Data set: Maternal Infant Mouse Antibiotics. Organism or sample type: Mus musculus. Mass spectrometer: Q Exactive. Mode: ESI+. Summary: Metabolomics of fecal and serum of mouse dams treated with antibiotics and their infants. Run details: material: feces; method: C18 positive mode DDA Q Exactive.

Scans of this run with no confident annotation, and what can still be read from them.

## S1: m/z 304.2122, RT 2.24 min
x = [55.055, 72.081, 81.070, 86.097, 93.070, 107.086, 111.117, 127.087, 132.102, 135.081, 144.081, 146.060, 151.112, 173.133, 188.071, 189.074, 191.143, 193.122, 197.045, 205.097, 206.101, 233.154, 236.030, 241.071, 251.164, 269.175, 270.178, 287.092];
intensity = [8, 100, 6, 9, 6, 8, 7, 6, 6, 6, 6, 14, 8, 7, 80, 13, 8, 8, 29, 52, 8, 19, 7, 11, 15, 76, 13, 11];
annotation = ["C4H7+", "", "C6H9+", "", "C7H9+", "C8H11+", "C8H15+", "", "", "C9H11O+", "", "", "C10H15O+", "C13H17+", "", "", "C13H19O+", "C12H17O2+", "", "", "", "C15H21O2+ (H9NO3 lost)", "", "", "C15H23O3+ (2 H2O + NH3 lost)", "C15H25O4+ (H2O + NH3 lost)", "", ""]
Call: Ion formula C15H30NO5+; adduct and structure open. A better scan would help confirm this. Estimated probability 0.98.

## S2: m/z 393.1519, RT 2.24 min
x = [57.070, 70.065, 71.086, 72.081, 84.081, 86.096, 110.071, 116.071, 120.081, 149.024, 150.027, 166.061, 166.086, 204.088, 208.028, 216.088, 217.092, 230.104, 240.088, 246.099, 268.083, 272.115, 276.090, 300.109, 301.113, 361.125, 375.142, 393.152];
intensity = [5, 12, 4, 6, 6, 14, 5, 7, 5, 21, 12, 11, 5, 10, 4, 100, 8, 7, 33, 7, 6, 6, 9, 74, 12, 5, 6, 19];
annotation = ["C4H9+", "C4H8N+", "", "C4H10N+", "C5H10N+", "C5H12N+", "C5H8N3+", "C5H10NO2+", "C8H10N+", "C8H5O3+", "", "C7H8N3O2+", "C9H12NO2+", "C9H10N5O+", "", "C10H10N5O+", "", "C11H12N5O+", "", "C11H12N5O2+", "C13H10N5O2+", "C13H14N5O2+", "", "C14H14N5O3+ (C2H7NO3 lost)", "", "C15H17N6O5+ (CH4O lost)", "C16H19N6O5+ (H2O lost)", "C16H21N6O6+ (precursor)"]
Call: Tentatively COC(=O)NC(C(=O)OC)C(O)Cc1c(C)nc2n(C)c3nc[nH]c3c(=O)n12 (C16H20N6O6, [M+H]+). Estimated probability 0.63.
Ranked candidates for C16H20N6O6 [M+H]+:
- COC(=O)NC(C(=O)OC)C(O)Cc1c(C)nc2n(C)c3nc[nH]c3c(=O)n12: 63%
- COC(=O)NC(CC(O)c1c(C)nc2n(C)c3nc[nH]c3c(=O)n12)C(=O)OC (in silico): 3%
- something else: 34%

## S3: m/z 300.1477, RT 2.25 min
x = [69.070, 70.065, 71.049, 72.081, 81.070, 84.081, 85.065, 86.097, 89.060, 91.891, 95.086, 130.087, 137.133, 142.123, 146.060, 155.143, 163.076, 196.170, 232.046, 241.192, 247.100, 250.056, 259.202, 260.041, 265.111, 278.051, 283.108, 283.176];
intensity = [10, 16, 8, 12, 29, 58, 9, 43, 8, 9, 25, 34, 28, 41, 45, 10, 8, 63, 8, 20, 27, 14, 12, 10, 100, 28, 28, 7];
annotation = ["C5H9+", "", "C4H7O+", "", "C6H9+", "", "C5H9O+", "", "C4H9O2+", "", "C7H11+", "", "C10H17+", "", "", "C10H19O+", "C10H11O2+", "", "", "", "C11H19O4S+ (2 H2O + NH3 lost)", "", "", "", "C11H21O5S+ (H2O + NH3 lost)", "", "", ""]
Call: Ion formula probably C11H26NO6S+. A better scan would help confirm this. Estimated probability 0.72.

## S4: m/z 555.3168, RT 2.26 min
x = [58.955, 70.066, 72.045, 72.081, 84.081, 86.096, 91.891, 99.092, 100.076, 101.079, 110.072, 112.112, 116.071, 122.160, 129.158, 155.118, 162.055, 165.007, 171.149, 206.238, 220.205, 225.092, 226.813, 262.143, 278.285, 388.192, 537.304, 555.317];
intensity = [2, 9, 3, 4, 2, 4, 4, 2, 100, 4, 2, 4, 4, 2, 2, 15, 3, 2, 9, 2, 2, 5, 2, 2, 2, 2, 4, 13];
annotation = ["", "C4H8N+", "", "C4H10N+", "", "C5H12N+", "", "", "C5H10NO+", "", "", "", "", "", "", "C8H15N2O+", "", "", "C9H19N2O+", "", "", "C15H13O2+", "", "", "", "", "", "C30H43N4O6+ (precursor)"]
Call: Ion formula probably C30H43N4O6+. A better scan would help confirm this. Estimated probability 0.70.

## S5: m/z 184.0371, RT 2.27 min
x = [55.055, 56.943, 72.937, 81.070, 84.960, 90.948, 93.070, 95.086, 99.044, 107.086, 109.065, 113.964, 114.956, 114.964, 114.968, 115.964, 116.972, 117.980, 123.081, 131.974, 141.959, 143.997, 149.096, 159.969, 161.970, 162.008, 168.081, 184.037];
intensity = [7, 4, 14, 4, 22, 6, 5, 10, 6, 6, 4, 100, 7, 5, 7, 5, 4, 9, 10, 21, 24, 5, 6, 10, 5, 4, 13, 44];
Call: Reads as inorganic or metal-containing ion. Estimated probability 0.80.

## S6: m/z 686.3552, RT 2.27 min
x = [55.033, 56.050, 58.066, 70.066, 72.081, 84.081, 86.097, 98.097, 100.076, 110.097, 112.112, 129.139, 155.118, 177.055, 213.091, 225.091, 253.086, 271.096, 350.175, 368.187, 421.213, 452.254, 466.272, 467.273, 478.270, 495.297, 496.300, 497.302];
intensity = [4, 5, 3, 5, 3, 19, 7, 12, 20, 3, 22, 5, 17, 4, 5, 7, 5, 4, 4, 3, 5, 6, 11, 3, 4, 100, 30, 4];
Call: Low-mass fragments fit 155.118 C8H15N2O+, 112.112 C7H14N+, 100.076 C5H10NO+, 98.097 C6H12N+, 86.097 C5H12N+, 84.081 C5H10N+, 56.050 C3H6N+. Possible markers: 84.081 (lysine or pipecolate immonium).

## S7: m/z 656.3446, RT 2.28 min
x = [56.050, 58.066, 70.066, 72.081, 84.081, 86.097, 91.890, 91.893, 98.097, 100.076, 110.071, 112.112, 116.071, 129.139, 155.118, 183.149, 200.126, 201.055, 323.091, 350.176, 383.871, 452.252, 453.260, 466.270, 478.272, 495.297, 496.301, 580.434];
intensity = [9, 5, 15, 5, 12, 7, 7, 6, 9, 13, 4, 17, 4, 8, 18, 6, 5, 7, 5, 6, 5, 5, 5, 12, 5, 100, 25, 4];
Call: Low-mass fragments fit 155.118 C8H15N2O+, 129.139 C7H17N2+, 112.112 C7H14N+, 100.076 C5H10NO+, 98.097 C6H12N+, 86.097 C5H12N+, 84.081 C5H10N+, 72.081 C4H10N+, 70.066 C4H8N+, 58.066 C3H8N+. Possible markers: 70.066 (proline immonium).

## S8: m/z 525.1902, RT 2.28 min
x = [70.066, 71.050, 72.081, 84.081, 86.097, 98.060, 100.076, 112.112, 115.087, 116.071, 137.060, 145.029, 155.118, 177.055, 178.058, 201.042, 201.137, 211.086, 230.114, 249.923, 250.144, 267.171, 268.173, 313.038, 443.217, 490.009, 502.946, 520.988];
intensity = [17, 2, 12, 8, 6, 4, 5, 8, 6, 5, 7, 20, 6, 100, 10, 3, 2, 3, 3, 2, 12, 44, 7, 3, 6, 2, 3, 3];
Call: Low-mass fragments fit 155.118 C8H15N2O+, 137.060 C8H9O2+, 116.071 C5H10NO2+, 115.087 C5H11N2O+, 112.112 C7H14N+, 86.097 C5H12N+, 84.081 C5H10N+, 72.081 C4H10N+, 70.066 C4H8N+. Possible markers: 70.066 (proline immonium). Formula candidates: C24H33N2O9S+, score 0.35.

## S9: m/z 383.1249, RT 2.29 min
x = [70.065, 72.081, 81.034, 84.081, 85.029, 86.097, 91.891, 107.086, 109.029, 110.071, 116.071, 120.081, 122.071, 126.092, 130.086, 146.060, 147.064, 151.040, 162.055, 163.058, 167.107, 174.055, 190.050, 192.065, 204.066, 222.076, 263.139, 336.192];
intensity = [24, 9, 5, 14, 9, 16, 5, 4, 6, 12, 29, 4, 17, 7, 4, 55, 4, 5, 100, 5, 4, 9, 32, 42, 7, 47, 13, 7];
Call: Low-mass fragments fit 126.092 C7H12NO+, 122.071 C6H8N3+, 116.071 C5H10NO2+, 110.071 C5H8N3+, 109.029 C6H5O2+, 86.097 C5H12N+, 85.029 C4H5O2+, 84.081 C5H10N+, 72.081 C4H10N+, 70.065 C4H8N+. Possible markers: 86.097 (leucine or isoleucine immonium), 70.065 (proline immonium). Formula candidates: C20H19N2O6+, score 0.17.

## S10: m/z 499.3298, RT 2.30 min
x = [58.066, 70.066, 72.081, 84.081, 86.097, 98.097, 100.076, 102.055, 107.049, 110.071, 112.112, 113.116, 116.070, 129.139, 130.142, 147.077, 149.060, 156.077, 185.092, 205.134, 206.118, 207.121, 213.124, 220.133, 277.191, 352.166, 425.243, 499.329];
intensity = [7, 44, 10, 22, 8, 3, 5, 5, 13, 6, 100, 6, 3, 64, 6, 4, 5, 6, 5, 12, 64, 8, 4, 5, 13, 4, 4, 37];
annotation = ["C3H8N+", "C4H8N+", "C4H10N+", "C5H10N+", "C5H12N+", "", "C5H10NO+", "C4H8NO2+", "C7H7O+", "C5H8N3+", "C7H14N+", "", "", "C7H17N2+", "", "", "C9H9O2+", "C6H10N3O2+", "C8H13N2O3+", "C12H17N2O+", "C12H16NO2+", "", "C10H17N2O3+", "C13H18NO2+", "C16H25N2O2+", "", "", "C28H43N4O4+ (precursor)"]
Call: Tentatively O=C(CCc1ccccc1O)NCCCNCCCCNCCCNC(=O)CCc1ccccc1O or a related isomer (C28H42N4O4, [M+H]+). Likely class: Phenols. Estimated probability 0.51.
Ranked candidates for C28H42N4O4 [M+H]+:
- O=C(CCc1ccccc1O)NCCCNCCCCNCCCNC(=O)CCc1ccccc1O: 17%
- NCCCNCCCCN(CCCNC(=O)CCc1ccc(O)cc1)C(=O)CCc1ccc(O)cc1 (in silico): 7%
- O=C(CCc1ccc(O)cc1)NCCCNCCCCNCCCNC(=O)CCc1ccc(O)cc1: 4%
- something else: 72%

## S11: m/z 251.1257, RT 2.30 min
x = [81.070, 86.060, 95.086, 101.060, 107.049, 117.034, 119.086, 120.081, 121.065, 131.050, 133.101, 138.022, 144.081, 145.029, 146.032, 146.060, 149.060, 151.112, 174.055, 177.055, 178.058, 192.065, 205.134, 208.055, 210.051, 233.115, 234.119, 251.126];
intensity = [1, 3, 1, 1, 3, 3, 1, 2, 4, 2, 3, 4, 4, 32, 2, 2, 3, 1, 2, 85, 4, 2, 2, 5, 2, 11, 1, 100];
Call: Likely formula C12H20O4 ([M+Na]+, ion C12H20NaO4+). Much of the strong signal is not assigned to this ion.

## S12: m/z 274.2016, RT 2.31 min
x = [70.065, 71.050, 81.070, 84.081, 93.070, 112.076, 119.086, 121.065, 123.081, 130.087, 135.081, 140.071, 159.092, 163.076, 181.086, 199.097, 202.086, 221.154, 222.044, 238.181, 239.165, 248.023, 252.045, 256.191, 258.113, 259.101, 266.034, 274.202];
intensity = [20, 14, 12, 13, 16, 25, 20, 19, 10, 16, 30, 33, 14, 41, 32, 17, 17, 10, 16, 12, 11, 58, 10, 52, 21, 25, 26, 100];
annotation = ["C4H8N+", "C4H7O+", "C6H9+", "C5H10N+", "C7H9+", "C6H10NO+", "C9H11+", "C8H9O+", "C8H11O+", "C6H12NO2+", "C9H11O+", "C7H10NO2+", "", "", "", "", "", "C14H21O2+ (2 H2O + NH3 lost)", "", "C14H24NO2+ (2 H2O lost)", "C14H23O3+ (H2O + NH3 lost)", "", "", "C14H26NO3+ (H2O lost)", "", "", "", "C14H28NO4+ (precursor)"]
Call: Ion formula probably C14H28NO4+. A better scan would help confirm this. Estimated probability 0.82.

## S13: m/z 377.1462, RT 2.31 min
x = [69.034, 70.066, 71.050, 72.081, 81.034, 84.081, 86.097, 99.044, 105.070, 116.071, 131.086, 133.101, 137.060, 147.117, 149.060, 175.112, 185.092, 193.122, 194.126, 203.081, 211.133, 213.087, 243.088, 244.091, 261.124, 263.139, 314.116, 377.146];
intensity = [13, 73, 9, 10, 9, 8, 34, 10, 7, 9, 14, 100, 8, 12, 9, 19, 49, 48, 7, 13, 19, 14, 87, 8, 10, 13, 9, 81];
annotation = ["C4H5O+", "C4H8N+", "C4H7O+", "C4H10N+", "C5H5O+", "C5H10N+", "C5H12N+", "C5H7O2+", "C8H9+", "C5H10NO2+", "C10H11+", "C10H13+", "C8H9O2+", "C11H15+", "C9H9O2+", "C12H15O+", "C8H13N2O3+", "C12H17O2+", "", "C11H11N2O2+", "", "C9H13N2O4+", "C12H11N4O2+", "", "C14H17N2O3+", "C14H19N2O3+", "", "C17H21N4O6+ (precursor)"]
Call: Tentatively Riboflavin, Cc1cc2nc3c(=O)[nH]c(=O)nc-3n(CC(O)C(O)C(O)CO)c2cc1C (C17H20N4O6, [M+H]+). Likely class: Pteridines and derivatives. Estimated probability 0.52.
Ranked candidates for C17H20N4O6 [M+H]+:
- Riboflavin, Cc1cc2nc3c(=O)[nH]c(=O)nc-3n(CC(O)C(O)C(O)CO)c2cc1C: 52%
- Cc1cc2nc3[nH]c(=O)n(CC(O)C(O)C(O)CO)c(=O)c3nc2cc1C: 11%
- Cc1cccc2c1nc1c(=O)n(C)c(=O)nc-1n2CC(O)C(O)C(O)CO: 7%
- Cc1cc2nc(-c3nnco3)c(=O)n(CC(O)C(O)C(O)CO)c2cc1C: 6%
- Cc1ccc2c(nc3c(=O)[nH]c(=O)nc-3n2CC(O)C(O)C(O)CO)c1C: 5%
- something else: 19%

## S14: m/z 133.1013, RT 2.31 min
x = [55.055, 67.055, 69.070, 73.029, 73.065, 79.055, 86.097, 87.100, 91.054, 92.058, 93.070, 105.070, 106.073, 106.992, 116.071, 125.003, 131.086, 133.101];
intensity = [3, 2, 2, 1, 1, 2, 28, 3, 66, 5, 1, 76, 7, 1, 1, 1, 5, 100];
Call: Neutral losses: C2H4 to 105.070, C3H6 to 91.054. Low-mass fragments fit 131.086 C10H11+, 105.070 C8H9+, 91.054 C7H7+. Possible markers: 91.054 (benzyl or tropylium).

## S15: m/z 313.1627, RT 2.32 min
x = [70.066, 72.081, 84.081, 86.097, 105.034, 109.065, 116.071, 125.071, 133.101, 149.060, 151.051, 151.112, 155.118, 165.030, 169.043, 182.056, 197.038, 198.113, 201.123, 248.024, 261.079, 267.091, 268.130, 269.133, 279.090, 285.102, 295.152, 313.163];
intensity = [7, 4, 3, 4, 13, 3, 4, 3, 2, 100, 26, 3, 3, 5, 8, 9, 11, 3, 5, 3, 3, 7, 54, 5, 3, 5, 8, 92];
annotation = ["", "", "", "", "C7H5O+", "", "", "", "", "C9H9O2+", "", "", "", "", "", "", "", "", "", "", "", "", "", "", "", "", "C14H24NaO5+ (H2O lost)", "C14H26NaO6+ (precursor)"]
Call: Likely formula C14H26O6 ([M+Na]+, ion C14H26NaO6+). Another ion of the same compound would help confirm this. Estimated probability 0.72.

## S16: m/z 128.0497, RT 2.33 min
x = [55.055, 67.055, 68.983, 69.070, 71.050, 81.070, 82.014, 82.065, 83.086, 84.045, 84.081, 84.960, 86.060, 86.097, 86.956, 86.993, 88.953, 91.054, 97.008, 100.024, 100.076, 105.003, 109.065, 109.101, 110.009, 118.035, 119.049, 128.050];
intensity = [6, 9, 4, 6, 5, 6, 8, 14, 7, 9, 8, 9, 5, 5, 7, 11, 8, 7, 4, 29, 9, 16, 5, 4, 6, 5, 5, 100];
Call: Ion formula probably C9H6N+. Another ion of the same compound would help confirm this.

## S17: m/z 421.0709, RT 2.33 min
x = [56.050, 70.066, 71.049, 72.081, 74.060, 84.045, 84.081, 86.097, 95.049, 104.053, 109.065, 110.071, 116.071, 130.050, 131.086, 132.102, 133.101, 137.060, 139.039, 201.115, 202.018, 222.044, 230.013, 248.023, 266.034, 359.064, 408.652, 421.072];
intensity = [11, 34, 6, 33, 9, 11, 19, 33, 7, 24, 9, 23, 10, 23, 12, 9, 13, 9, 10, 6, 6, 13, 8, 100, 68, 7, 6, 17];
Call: Formula candidates: C18H17N2O8S+, score 0.61. The first would be C18H16N2O8S as [M+H]+. Assuming C18H17N2O8S+: assigned ions: 266.034 C8H12NO7S+, 248.023 C8H10NO6S+, 230.013 C8H8NO5S+, 202.018 C7H8NO4S+, 139.039 C7H7O3+, 137.060 C8H9O2+, 133.101 C10H13+, 131.086 C10H11+, 130.050 C5H8NO3+, 116.071 C5H10NO2+, 109.065 C7H9O+, 104.053 C4H10NS+, 95.049 C6H7O+, 84.081 C5H10N+, 84.045 C4H6NO+, 74.060 C3H8NO+, 72.081 C4H10N+, 71.049 C4H7O+, 70.066 C4H8N+, 56.050 C3H6N+.

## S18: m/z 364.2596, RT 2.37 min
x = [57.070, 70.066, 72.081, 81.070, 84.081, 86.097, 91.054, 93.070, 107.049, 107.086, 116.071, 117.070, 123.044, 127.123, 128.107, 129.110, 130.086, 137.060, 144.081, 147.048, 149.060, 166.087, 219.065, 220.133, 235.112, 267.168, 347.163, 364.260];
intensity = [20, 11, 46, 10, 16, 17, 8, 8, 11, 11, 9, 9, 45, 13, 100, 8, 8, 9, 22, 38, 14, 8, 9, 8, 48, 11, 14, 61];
annotation = ["C4H9+", "C4H8N+", "C4H10N+", "C6H9+", "C5H10N+", "C5H12N+", "C7H7+", "C7H9+", "C7H7O+", "C8H11+", "C5H10NO2+", "C9H9+", "C7H7O2+", "C7H15N2+", "C7H14NO+", "", "C6H12NO2+", "C8H9O2+", "C10H10N+", "", "C9H9O2+", "C9H12NO2+", "", "C13H18NO2+", "", "", "", "C20H34N3O3+ (precursor)"]
Call: Ion formula C20H34N3O3+; adduct and structure open. A better scan would help confirm this. Estimated probability 0.90.

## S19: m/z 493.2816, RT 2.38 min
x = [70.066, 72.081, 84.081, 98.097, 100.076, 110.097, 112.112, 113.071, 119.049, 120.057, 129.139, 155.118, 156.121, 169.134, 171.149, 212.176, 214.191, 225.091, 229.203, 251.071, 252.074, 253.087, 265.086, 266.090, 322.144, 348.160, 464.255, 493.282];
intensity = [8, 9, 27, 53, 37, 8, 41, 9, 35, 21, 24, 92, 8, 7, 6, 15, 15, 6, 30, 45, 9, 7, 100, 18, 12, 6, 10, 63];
annotation = ["C4H8N+", "C4H10N+", "C5H10N+", "C6H12N+", "C5H10NO+", "C7H12N+", "C7H14N+", "C5H9N2O+", "C8H7O+", "C8H8O+•", "C7H17N2+", "C8H15N2O+", "", "C9H17N2O+", "C9H19N2O+", "C11H22N3O+", "C11H24N3O+", "C15H13O2+", "C11H25N4O+", "C16H11O3+", "", "C16H13O3+", "C17H13O3+", "", "C20H20NO3+", "C22H22NO3+", "C27H34N3O4+ (CH3N lost)", "C28H37N4O4+ (precursor)"]
Call: Tentatively O=C1C2c3cc(ccc3OC2c2ccc(O)cc2)C2CC(O)=NCCCN1CCCCNCCCN2 or a related isomer (C28H36N4O4, [M+H]+). Likely class: 2-arylbenzofuran flavonoids. Estimated probability 0.52.
Ranked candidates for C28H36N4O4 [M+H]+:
- O=C1C2c3cc(ccc3OC2c2ccc(O)cc2)C2CC(O)=NCCCN1CCCCNCCCN2: 37%
- O=C1CC2NCCCCNCCCN(CCCN1)C(=O)C1c3cc2ccc3OC1c1ccc(O)cc1: 8%
- O=C1CC2NCCCNCCCCN(CCCN1)C(=O)C=Cc1ccc(O)c(c1)Oc1ccc2cc1: 8%
- O=C1CC2NCCCNCCCCN(CCCN1)C(=O)C1c3c(cccc32)OC1c1ccc(O)cc1: 6%
- something else: 41%
